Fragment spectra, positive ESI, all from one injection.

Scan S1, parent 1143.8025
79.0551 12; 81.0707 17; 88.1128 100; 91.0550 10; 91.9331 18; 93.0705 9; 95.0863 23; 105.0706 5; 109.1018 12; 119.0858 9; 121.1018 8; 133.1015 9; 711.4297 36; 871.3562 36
Low-mass fragments fit 133.1015 C10H13+, 121.1018 C9H13+, 119.0858 C9H11+, 109.1018 C8H13+, 105.0706 C8H9+, 95.0863 C7H11+, 93.0705 C7H9+, 91.0550 C7H7+, 88.1128 C5H14N+, 81.0707 C6H9+, 79.0551 C6H7+. Elutes at 14.9 min.

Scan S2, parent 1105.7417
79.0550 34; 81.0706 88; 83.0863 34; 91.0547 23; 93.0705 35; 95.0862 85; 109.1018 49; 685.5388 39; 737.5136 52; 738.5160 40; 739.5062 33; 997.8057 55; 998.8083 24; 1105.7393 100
Low-mass fragments fit 109.1018 C8H13+, 95.0862 C7H11+, 93.0705 C7H9+, 91.0547 C7H7+, 83.0863 C6H11+, 81.0706 C6H9+, 79.0550 C6H7+. Elutes at 14.9 min.

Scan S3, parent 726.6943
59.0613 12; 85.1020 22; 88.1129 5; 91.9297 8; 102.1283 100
Low-mass fragments fit 102.1283 C6H16N+, 88.1129 C5H14N+, 85.1020 C6H13+, 59.0613 C2H7N2+. Ranked ion formulas (unconfirmed): C45H92NO5+ (score 0.44, explains 68%); C52H88N+ (score 0.31, explains 68%). Elutes at 14.9 min.

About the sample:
Species: Homo sapiens
MS platform: Q-Exactive
Preparation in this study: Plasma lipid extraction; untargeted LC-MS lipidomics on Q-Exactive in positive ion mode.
Material: plasma
Method: positive mode LC-MS, Q-Exactive
Clinical group: early-stage lung cancer
Title: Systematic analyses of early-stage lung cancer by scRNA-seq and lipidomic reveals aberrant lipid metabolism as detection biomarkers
